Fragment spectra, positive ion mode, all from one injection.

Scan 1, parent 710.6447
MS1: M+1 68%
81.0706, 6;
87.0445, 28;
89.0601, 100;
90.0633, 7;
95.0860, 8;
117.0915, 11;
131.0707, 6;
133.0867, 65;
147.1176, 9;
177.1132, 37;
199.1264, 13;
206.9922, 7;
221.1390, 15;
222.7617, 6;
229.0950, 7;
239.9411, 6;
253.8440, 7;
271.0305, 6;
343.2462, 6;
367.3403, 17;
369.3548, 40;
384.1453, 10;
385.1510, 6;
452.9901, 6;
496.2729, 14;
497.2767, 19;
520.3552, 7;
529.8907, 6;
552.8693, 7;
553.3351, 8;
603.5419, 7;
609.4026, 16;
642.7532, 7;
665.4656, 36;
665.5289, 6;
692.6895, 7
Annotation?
Small ions: 89.0601 C4H9O2+, 87.0445 C4H7O2+. Formula: undetermined. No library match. tR 676 s. CE 35.

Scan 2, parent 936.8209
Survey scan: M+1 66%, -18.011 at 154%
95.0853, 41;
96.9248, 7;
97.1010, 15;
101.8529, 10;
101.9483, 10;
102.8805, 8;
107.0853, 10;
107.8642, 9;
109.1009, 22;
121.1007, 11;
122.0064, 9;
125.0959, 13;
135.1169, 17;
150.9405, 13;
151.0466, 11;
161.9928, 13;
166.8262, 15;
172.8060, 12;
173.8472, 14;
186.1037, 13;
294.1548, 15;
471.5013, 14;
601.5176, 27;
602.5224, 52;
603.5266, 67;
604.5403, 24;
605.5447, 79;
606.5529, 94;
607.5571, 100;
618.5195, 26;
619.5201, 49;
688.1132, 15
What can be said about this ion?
Tentative composition C57H110NO8+. tR 677 s. CE 35.

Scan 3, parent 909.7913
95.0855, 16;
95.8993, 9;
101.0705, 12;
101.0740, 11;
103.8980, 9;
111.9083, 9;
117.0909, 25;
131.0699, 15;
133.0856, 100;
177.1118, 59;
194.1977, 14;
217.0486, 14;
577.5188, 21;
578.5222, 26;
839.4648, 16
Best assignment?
Tentative composition C59H105O6+. tR 679 s. CE 35.
Peaks: 95.0855 = C7H11+ | 117.0909 = C6H13O2+ | 131.0699 = C6H11O3+ | 217.0486 = C12H9O4+ | 577.5188 = C37H69O4+

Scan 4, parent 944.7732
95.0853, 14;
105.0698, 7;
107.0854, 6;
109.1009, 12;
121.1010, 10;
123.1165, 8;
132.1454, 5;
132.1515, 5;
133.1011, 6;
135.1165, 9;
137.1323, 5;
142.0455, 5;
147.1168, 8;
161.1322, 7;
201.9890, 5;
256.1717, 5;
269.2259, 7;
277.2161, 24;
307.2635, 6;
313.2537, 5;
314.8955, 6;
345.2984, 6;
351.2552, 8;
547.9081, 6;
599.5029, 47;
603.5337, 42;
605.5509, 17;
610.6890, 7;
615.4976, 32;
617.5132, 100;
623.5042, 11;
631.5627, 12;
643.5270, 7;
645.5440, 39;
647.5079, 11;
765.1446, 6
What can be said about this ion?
Ion C61H102NO6+, likely [M+NH4]+ of C61H98O6; structure open. A better scan would help confirm this. tR 680 s. CE 35.
Peaks: 95.0853 = C7H11+ | 105.0698 = C8H9+ | 107.0854 = C8H11+ | 109.1009 = C8H13+ | 121.1010 = C9H13+ | 123.1165 = C9H15+ | 135.1165 = C10H15+ | 137.1323 = C10H17+ | 147.1168 = C11H15+ | 161.1322 = C12H17+ | 269.2259 = C20H29+ | 277.2161 = C18H29O2+ | 307.2635 = C20H35O2+ | 345.2984 = C20H41O4+ | 599.5029 = C39H67O4+ | 603.5337 = C39H71O4+ | 605.5509 = C39H73O4+ | 615.4976 = C39H67O5+ | 617.5132 = C39H69O5+ | 631.5627 = C41H75O4+ | 643.5270 = C41H71O5+ | 645.5440 = C41H73O5+ | 647.5079 = C39H69NO6+•

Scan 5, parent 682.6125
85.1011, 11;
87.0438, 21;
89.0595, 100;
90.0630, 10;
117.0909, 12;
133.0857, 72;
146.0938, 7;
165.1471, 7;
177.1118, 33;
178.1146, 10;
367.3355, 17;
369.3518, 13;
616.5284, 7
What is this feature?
A weak lead: CE 18:2;O, C45H76O3, [M+NH4]+. A better scan would help confirm this. tR 680 s. CE 35.
Peaks: 85.1011 = C6H13+ | 87.0438 = C4H7O2+ | 117.0909 = C6H13O2+ | 367.3355 = C27H43+ | 369.3518 = C27H45+

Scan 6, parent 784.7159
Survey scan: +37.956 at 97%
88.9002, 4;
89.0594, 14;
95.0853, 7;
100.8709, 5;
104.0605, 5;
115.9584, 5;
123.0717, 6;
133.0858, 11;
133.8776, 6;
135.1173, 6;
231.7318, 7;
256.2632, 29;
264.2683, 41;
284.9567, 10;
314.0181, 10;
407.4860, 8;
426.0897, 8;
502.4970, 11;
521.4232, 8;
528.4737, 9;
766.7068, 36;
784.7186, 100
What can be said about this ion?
Tentative composition C51H94NO4+. tR 680 s. CE 35.
Peaks: 95.0853 = C7H11+ | 135.1173 = C10H15+ | 256.2632 = C16H34NO+ | 264.2683 = C18H34N+ | 502.4970 = C34H64NO+ | 766.7068 = C51H92NO3+ loss of H2O | 784.7186 = C51H94NO4+ precursor

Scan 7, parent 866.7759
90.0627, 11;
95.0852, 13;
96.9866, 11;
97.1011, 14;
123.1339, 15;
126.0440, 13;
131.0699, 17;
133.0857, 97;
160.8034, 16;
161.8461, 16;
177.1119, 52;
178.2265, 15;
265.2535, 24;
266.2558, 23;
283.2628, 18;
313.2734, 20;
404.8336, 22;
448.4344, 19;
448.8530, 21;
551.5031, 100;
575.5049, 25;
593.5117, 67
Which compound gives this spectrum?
Tentative composition C53H104NO7+. tR 682 s. CE 35.
Peaks: 95.0852 = C7H11+ | 97.1011 = C7H13+ | 131.0699 = C6H11O3+ | 283.2628 = C18H35O2+ | 313.2734 = C19H37O3+ | 551.5031 = C35H67O4+ | 593.5117 = C37H69O5+

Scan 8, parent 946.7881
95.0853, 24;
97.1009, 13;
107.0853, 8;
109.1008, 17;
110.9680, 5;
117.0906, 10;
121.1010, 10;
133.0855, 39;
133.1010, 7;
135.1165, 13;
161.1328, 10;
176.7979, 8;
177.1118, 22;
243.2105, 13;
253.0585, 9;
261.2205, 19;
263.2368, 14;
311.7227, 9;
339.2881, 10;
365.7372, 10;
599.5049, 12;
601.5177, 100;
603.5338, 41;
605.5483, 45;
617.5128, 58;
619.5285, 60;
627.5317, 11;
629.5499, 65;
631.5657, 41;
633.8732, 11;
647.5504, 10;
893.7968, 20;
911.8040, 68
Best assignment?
Tentative composition C61H104NO6+. tR 683 s. CE 35.
Peaks: 95.0853 = C7H11+ | 97.1009 = C7H13+ | 107.0853 = C8H11+ | 109.1008 = C8H13+ | 117.0906 = C6H13O2+ | 121.1010 = C9H13+ | 135.1165 = C10H15+ | 161.1328 = C12H17+ | 243.2105 = C18H27+ | 261.2205 = C18H29O+ | 263.2368 = C18H31O+ | 339.2881 = C21H39O3+ | 599.5049 = C42H65NO+• | 601.5177 = C39H69O4+ | 603.5338 = C39H71O4+ | 605.5483 = C39H73O4+ | 617.5128 = C39H69O5+ | 619.5285 = C39H71O5+ | 627.5317 = C41H71O4+ | 629.5499 = C41H73O4+ | 631.5657 = C41H75O4+

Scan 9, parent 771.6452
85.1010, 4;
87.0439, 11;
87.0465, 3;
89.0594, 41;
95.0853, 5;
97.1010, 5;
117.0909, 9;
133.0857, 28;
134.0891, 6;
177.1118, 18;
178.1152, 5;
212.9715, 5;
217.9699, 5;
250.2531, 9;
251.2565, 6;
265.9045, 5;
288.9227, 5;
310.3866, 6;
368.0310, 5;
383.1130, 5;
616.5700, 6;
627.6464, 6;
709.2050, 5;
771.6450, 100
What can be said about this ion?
Ion C47H88NaO6+, likely [M+Na]+ of C47H88O6; structure open. A better scan would help confirm this. tR 683 s. CE 35.
Peaks: 85.1010 = C6H13+ | 87.0439 = C4H7O2+ | 95.0853 = C7H11+ | 97.1010 = C7H13+ | 117.0909 = C6H13O2+ | 771.6450 = C47H88NaO6+ precursor

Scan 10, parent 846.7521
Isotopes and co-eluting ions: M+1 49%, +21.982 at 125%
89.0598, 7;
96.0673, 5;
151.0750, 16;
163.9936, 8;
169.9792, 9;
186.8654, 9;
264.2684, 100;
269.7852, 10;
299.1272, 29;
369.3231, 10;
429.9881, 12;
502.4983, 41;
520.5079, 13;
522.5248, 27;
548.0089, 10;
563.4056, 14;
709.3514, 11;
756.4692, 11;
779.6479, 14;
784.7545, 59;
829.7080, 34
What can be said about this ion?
Tentative composition C53H100NO6+. A better scan would help confirm this. tR 684 s. CE 35.
Peaks: 151.0750 = C9H11O2+ | 264.2684 = C18H34N+ | 502.4983 = C34H64NO+ | 520.5079 = C34H66NO2+ | 522.5248 = C34H68NO2+ | 784.7545 = C52H98NO3+ loss of CH2O3

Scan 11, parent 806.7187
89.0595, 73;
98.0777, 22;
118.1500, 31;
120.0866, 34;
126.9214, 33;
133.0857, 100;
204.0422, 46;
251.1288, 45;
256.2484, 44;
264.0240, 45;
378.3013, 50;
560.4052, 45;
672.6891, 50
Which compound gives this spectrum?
Tentative composition C50H96NO6+. A better scan would help confirm this. tR 687 s. CE 35.

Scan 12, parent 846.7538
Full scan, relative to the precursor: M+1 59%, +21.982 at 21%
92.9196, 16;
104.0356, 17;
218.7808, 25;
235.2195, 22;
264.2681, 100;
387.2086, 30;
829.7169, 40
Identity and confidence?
Tentative composition C53H100NO6+. tR 687 s. CE 35.

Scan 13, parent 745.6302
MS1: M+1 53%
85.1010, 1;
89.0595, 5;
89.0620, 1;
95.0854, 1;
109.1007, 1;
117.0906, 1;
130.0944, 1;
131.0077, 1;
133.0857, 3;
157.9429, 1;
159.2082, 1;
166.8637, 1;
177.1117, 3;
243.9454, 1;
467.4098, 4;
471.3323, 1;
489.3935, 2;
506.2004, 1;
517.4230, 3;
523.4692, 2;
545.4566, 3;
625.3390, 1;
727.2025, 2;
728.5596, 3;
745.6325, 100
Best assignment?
Tentative composition C45H86NaO6+. tR 689 s. CE 35.
Peaks: 85.1010 = C6H13+ | 95.0854 = C7H11+ | 109.1007 = C8H13+ | 117.0906 = C6H13O2+ | 467.4098 = C29H55O4+ | 517.4230 = C31H58NaO4+ | 745.6325 = C45H86NaO6+ precursor

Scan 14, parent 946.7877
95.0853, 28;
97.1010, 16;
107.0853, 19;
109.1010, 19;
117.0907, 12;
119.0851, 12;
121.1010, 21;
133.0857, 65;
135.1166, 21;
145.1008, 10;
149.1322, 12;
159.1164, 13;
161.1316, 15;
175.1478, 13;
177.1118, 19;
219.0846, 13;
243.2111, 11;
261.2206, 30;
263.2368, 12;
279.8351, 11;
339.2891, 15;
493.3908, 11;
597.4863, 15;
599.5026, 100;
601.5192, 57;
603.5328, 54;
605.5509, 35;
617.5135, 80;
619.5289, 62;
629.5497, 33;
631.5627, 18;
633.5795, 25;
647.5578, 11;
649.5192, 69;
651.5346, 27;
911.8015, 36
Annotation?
Tentative composition C61H104NO6+. The spectrum may be mixed. tR 689 s. CE 35.
Peaks: 95.0853 = C7H11+ | 97.1010 = C7H13+ | 107.0853 = C8H11+ | 109.1010 = C8H13+ | 117.0907 = C6H13O2+ | 119.0851 = C9H11+ | 121.1010 = C9H13+ | 135.1166 = C10H15+ | 145.1008 = C11H13+ | 149.1322 = C11H17+ | 159.1164 = C12H15+ | 161.1316 = C12H17+ | 175.1478 = C13H19+ | 243.2111 = C18H27+ | 261.2206 = C18H29O+ | 263.2368 = C18H31O+ | 339.2891 = C21H39O3+ | 493.3908 = C33H51NO2+• | 597.4863 = C39H65O4+ | 599.5026 = C39H67O4+ | 601.5192 = C39H69O4+ | 603.5328 = C39H71O4+ | 605.5509 = C39H73O4+ | 617.5135 = C39H69O5+ | 619.5289 = C39H71O5+ | 629.5497 = C41H73O4+ | 631.5627 = C41H75O4+ | 633.5795 = C41H77O4+ | 647.5578 = C41H75O5+ | 649.5192 = C43H69O4+ | 651.5346 = C43H71O4+

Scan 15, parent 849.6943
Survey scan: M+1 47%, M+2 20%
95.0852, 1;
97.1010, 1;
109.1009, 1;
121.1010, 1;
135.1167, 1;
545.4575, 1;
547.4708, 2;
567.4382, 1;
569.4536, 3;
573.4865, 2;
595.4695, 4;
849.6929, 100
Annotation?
Tentative composition C53H94NaO6+. tR 691 s. CE 35.
Peaks: 95.0852 = C7H11+ | 97.1010 = C7H13+ | 109.1009 = C8H13+ | 121.1010 = C9H13+ | 135.1167 = C10H15+ | 545.4575 = C35H61O4+ | 849.6929 = C53H94NaO6+ precursor

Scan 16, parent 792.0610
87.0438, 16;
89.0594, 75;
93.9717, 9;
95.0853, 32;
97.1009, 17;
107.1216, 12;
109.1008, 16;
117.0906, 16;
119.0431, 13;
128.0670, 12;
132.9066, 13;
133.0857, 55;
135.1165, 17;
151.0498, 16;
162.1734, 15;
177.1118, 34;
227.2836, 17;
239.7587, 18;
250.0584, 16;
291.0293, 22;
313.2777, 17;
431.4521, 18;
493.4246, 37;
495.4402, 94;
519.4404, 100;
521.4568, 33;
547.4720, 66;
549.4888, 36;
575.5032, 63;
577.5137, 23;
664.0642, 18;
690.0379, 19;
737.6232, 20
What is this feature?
Small ions: 135.1165 C10H15+, 117.0906 C6H13O2+, 109.1008 C8H13+, 97.1009 C7H13+, 95.0853 C7H11+, 89.0594 C4H9O2+, 87.0438 C4H7O2+. Formula: undetermined. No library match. The spectrum may be mixed. tR 693 s. CE 35.

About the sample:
Instrument: Obitrap ID-X Tribrid
Run type: pooled QC
Method: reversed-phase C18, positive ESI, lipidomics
Sample metadata: material: Bone
Study: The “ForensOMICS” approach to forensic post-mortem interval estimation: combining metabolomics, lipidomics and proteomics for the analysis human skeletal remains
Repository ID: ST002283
